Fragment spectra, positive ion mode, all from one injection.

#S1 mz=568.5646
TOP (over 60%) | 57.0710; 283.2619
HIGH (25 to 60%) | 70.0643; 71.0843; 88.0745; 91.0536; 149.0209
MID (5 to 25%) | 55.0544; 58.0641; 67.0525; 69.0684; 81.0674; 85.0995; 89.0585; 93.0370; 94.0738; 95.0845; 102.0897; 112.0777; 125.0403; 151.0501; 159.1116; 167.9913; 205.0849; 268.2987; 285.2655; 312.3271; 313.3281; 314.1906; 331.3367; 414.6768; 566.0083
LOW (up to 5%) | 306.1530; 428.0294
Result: Tentative composition C36H74NO3+. Observed at 995 s.

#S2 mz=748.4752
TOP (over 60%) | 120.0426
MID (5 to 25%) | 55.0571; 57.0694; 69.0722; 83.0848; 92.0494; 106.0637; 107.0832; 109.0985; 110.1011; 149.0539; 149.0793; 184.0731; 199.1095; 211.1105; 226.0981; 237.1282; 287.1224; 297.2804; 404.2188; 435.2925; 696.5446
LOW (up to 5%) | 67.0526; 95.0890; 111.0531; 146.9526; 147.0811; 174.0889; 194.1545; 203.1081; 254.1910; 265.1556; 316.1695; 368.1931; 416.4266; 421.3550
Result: Low-mass fragments fit 92.0494 C6H6N+, 83.0848 C6H11+, 57.0694 C4H9+. Observed at 995 s.

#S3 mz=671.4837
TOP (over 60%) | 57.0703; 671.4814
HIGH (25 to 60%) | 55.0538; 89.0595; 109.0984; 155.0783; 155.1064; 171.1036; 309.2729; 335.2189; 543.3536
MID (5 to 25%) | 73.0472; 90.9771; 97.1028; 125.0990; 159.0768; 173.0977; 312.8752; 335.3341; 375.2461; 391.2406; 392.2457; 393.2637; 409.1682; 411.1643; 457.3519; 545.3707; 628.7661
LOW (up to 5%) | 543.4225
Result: Low-mass fragments fit 89.0595 C4H9O2+, 57.0703 C4H9+, 55.0538 C4H7+. Observed at 997 s.

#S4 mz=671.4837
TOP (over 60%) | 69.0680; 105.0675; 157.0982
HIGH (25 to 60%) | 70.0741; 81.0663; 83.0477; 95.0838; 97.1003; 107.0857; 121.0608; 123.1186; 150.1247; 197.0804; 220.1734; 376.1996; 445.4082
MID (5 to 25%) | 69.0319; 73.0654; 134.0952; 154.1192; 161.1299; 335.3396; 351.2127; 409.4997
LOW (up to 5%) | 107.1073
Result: Low-mass fragments fit 107.0857 C8H11+, 97.1003 C7H13+, 73.0654 C4H9O+. Observed at 997 s.

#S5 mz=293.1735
TOP (over 60%) | 149.0222 [C8H5O3+]
MID (5 to 25%) | 57.0702 [C4H9+]; 71.0848 [C5H11+]; 86.0573; 125.0967 [C8H13O+]; 163.1438; 205.0328; 237.1452
LOW (up to 5%) | 106.0669; 150.0283; 265.0193; 275.1037
Result: [M+H]+ of C17H24O4; a weak lead is 2-nonoxycarbonylbenzoic acid, CCCCCCCCCOC(=O)c1ccccc1C(=O)O or something close to it. (p = 0.51). Observed at 997 s.
Candidates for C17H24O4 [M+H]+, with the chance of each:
monoisononyl phthalate, CC(C)CCCCCCOC(=O)c1ccccc1C(=O)O (18%)
2-nonoxycarbonylbenzoic acid, CCCCCCCCCOC(=O)c1ccccc1C(=O)O (17%)
not listed (65%)

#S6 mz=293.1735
TOP (over 60%) | 65.0380 [C5H5+]; 149.0223 [C8H5O3+]
HIGH (25 to 60%) | 55.0531; 71.0846 [C5H11+]; 80.0574; 93.0339 [C6H5O+]; 121.0262
MID (5 to 25%) | 57.0702 [C4H9+]; 70.0667; 93.0695 [C7H9+]; 108.0529; 150.0258; 180.0865; 264.0087; 265.1450; 278.0914
LOW (up to 5%) | 237.0759
Result: C17H25O4+; most likely C17H24O4 as [M+H]+. No structure assigned. Likely class: Benzene and substituted derivatives. A better scan would help confirm this. (p = 0.92). Observed at 997 s.
Candidates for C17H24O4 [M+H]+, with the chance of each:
monoisononyl phthalate, CC(C)CCCCCCOC(=O)c1ccccc1C(=O)O (12%)
1-O-butyl 2-O-pentyl benzene-1,2-dicarboxylate, CCCCCOC(=O)c1ccccc1C(=O)OCCCC (7%)
2-nonoxycarbonylbenzoic acid, CCCCCCCCCOC(=O)c1ccccc1C(=O)O (4%)
not listed (77%)

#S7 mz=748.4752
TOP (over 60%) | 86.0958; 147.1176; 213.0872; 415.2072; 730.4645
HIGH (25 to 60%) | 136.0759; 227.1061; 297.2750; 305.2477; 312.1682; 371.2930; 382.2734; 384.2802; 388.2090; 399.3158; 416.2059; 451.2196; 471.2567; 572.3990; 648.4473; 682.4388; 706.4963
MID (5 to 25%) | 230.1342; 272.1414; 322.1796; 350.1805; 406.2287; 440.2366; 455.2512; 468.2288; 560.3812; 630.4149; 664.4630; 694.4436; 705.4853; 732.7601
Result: Precursor loses H2O to 730.4645, 3 H2O to 694.4436. Ranked ion formulas (unconfirmed): C38H71NO11P+ (95% of fragment height). If right, neutral C38H70NO11P, [M+H]+. If C38H71NO11P+: peaks explained: 730.4645 C38H69NO10P+, 694.4436 C38H65NO8P+, 630.4149 C33H61NO8P+, 416.2059 C16H35NO9P+, 415.2072 C17H36O9P+, 371.2930 C25H39O2+, 350.1805 C15H28NO8+, 322.1796 C21H24NO2+, 305.2477 C20H33O2+, 227.1061 C15H15O2+, 213.0872 C7H18O5P+, 147.1176 C11H15+, 136.0759 C8H10NO+, 86.0958 C5H12N+. Observed at 998 s.

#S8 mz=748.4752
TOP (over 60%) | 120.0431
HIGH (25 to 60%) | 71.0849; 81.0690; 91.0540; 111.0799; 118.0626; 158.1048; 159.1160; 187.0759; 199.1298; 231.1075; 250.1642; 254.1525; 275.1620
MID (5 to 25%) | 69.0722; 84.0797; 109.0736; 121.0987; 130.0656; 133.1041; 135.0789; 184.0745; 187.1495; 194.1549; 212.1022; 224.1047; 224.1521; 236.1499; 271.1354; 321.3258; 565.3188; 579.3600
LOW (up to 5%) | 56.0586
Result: Low-mass fragments fit 159.1160 C12H15+, 130.0656 C9H8N+, 91.0540 C7H7+, 84.0797 C5H10N+, 81.0690 C6H9+, 71.0849 C5H11+. Observed at 998 s.

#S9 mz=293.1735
TOP (over 60%) | 149.0223 [C8H5O3+]
HIGH (25 to 60%) | 57.0693 [C4H9+]; 71.0850 [C5H11+]
MID (5 to 25%) | 58.0741; 86.1041; 95.0841; 135.0793 [C9H11O+]; 150.0248; 205.0148; 211.1078; 223.1123 [C16H15O+]; 248.9388; 251.0798; 254.2847; 277.1563; 281.0491
LOW (up to 5%) | 99.0784; 136.1148; 199.1447
Result: Tentative composition C17H25O4+. (p = 0.53). Observed at 998 s.
Candidates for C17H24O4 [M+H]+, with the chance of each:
monoisononyl phthalate, CC(C)CCCCCCOC(=O)c1ccccc1C(=O)O (30%)
not listed (70%)

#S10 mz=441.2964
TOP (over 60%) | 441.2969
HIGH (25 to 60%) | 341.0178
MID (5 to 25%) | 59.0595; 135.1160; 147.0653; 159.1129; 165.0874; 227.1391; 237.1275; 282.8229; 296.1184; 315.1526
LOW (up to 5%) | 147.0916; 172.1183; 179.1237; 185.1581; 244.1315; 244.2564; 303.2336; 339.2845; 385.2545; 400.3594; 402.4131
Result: Tentative composition C26H42NaO4+. A better scan would help confirm this. Observed at 999 s.

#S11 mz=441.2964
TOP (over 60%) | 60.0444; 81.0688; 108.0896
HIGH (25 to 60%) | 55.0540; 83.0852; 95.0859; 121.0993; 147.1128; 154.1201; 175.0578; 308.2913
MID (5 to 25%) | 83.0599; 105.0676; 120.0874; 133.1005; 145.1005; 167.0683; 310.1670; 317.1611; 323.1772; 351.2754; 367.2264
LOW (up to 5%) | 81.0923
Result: Tentative composition C26H42NaO4+. A better scan would help confirm this. Observed at 999 s.

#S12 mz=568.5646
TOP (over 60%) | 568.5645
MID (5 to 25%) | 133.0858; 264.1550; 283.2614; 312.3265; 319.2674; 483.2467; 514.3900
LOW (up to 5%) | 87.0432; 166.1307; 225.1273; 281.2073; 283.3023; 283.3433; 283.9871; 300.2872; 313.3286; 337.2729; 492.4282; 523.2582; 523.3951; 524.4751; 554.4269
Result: Tentative composition C36H74NO3+. A better scan would help confirm this. Observed at 999 s.

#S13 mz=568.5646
TOP (over 60%) | 283.2618 [C18H35O2+]; 284.2641; 312.3242 [C20H42NO+]
HIGH (25 to 60%) | 70.0642 [C4H8N+]; 88.0779; 313.3269; 568.5652 [C36H74NO3+ precursor]
MID (5 to 25%) | 60.0458; 71.0854 [C5H11+]; 89.0603; 102.0909 [C5H12NO+]; 147.1169 [C11H15+]; 156.0823; 165.1243; 186.8548; 239.0744; 285.2710; 330.3382 [C20H44NO2+]; 341.3615; 424.3726; 426.4012; 510.4603; 529.2938
LOW (up to 5%) | 146.1113; 311.2941 [C20H39O2+]
Result: Tentative composition C36H74NO3+. A better scan would help confirm this. (p = 0.80). Observed at 999 s.

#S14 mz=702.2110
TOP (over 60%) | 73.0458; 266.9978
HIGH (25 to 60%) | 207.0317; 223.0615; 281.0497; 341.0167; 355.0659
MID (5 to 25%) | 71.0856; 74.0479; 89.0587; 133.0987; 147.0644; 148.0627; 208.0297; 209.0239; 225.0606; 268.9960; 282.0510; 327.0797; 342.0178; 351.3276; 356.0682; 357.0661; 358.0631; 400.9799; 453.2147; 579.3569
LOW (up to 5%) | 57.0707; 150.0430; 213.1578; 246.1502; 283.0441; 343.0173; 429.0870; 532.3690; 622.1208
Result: Low-mass fragments fit 89.0587 C4H9O2+, 71.0856 C5H11+. Observed at 1000 s.

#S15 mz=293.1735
TOP (over 60%) | 149.0222 [C8H5O3+]
MID (5 to 25%) | 57.0334 [C3H5O+]; 60.0436; 71.0878; 85.1021 [C6H13+]; 121.0267; 236.1406; 249.1196; 254.2845; 278.1177
LOW (up to 5%) | 57.0676; 72.0872; 111.1154; 149.1725; 150.0246; 167.0815; 203.1817; 219.1614; 277.1010; 281.0491
Result: C17H25O4+; most likely C17H24O4 as [M+H]+. No structure assigned. Likely class: Benzene and substituted derivatives. A better scan would help confirm this. (p = 0.92). Observed at 1000 s.
Candidates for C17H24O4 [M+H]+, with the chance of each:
monoisononyl phthalate, CC(C)CCCCCCOC(=O)c1ccccc1C(=O)O (12%)
1-O-butyl 2-O-pentyl benzene-1,2-dicarboxylate, CCCCCOC(=O)c1ccccc1C(=O)OCCCC (7%)
2-nonoxycarbonylbenzoic acid, CCCCCCCCCOC(=O)c1ccccc1C(=O)O (4%)
not listed (77%)

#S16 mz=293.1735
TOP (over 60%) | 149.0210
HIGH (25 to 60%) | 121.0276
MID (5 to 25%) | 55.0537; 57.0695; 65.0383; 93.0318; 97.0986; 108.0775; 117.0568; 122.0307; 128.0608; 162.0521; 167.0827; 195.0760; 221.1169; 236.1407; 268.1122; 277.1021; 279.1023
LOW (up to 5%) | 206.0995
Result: C17H25O4+; most likely C17H24O4 as [M+H]+. No structure assigned. Some main peaks are unassigned, so the spectrum may be mixed. Observed at 1000 s.

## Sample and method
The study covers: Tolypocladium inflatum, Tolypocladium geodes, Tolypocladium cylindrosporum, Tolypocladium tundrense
MS platform: 6545 Q-TOF LC/MS
Preparation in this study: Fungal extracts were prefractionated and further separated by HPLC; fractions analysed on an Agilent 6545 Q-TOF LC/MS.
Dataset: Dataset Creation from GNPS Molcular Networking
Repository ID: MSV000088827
